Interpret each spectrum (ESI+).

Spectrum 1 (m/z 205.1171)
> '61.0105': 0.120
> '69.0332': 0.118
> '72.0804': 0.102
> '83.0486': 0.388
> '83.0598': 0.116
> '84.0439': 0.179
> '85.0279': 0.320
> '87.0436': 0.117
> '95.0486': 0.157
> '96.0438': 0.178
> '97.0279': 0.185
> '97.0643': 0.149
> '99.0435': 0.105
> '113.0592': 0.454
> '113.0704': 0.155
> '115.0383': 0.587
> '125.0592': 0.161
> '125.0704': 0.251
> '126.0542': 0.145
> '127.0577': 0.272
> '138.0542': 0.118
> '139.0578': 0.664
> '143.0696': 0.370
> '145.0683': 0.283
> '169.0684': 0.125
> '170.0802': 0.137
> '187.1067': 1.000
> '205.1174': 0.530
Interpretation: Ion formula probably C8H17N2O4+. Confidence 0.82. tR 39 s.
Peaks:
m/z 69.0332 C4H5O+ (C4H12N2O3 lost)
m/z 72.0804 C4H10N+ (C4H7NO4 lost)
m/z 83.0486 C5H7O+ (C3H10N2O3 lost)
m/z 83.0598 C4H7N2+ (C4H10O4 lost)
m/z 84.0439 C4H6NO+ (C4H11NO3 lost)
m/z 85.0279 C4H5O2+ (C4H12N2O2 lost)
m/z 87.0436 C4H7O2+ (C4H10N2O2 lost)
m/z 95.0486 C6H7O+ (C2H10N2O3 lost)
m/z 96.0438 C5H6NO+ (C3H11NO3 lost)
m/z 97.0279 C5H5O2+ (C3H12N2O2 lost)
m/z 97.0643 C6H9O+ (C2H8N2O3 lost)
m/z 99.0435 C5H7O2+ (C3H10N2O2 lost)
m/z 113.0592 C6H9O2+ (C2H8N2O2 lost)
m/z 113.0704 C5H9N2O+ (C3H8O3 lost)
m/z 115.0383 C5H7O3+ (C3H10N2O lost)
m/z 125.0592 C7H9O2+ (CH8N2O2 lost)
m/z 125.0704 C6H9N2O+ (C2H8O3 lost)
m/z 126.0542 C6H8NO2+ (C2H9NO2 lost)
m/z 138.0542 C7H8NO2+ (CH9NO2 lost)
m/z 143.0696 C7H11O3+ (CH6N2O lost)
m/z 170.0802 C8H12NO3+ (H2O + NH3 lost)
m/z 187.1067 C8H15N2O3+ (H2O lost)
m/z 205.1174 C8H17N2O4+ (precursor)

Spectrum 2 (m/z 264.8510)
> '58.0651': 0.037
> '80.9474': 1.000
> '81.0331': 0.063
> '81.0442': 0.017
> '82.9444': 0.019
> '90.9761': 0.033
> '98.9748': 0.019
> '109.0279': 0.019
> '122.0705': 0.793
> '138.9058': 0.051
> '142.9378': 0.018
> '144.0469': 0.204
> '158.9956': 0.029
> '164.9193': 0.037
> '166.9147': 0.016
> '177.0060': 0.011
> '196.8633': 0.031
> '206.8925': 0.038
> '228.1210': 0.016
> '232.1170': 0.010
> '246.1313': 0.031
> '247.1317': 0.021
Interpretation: No confident formula. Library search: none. tR 37 s.

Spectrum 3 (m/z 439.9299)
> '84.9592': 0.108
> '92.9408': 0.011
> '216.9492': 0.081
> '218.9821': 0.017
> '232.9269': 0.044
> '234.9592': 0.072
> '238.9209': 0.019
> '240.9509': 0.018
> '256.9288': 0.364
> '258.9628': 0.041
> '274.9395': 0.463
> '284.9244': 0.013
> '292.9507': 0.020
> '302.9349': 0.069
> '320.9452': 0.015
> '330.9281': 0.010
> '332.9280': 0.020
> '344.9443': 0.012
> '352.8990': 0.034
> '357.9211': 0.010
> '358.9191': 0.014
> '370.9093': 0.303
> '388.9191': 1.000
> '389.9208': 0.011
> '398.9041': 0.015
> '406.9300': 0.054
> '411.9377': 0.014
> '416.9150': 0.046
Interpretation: Likely inorganic or metal-containing ion. Confidence 0.80. tR 35 s.

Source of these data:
Source given for the study: environmental samples
Preparation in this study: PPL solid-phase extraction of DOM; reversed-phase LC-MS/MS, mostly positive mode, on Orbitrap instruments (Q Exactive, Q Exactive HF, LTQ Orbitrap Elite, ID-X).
Sample metadata: method: laboratory 30; extract: PPL solid-phase extraction; material: algae extract 45% in marine DOM
Data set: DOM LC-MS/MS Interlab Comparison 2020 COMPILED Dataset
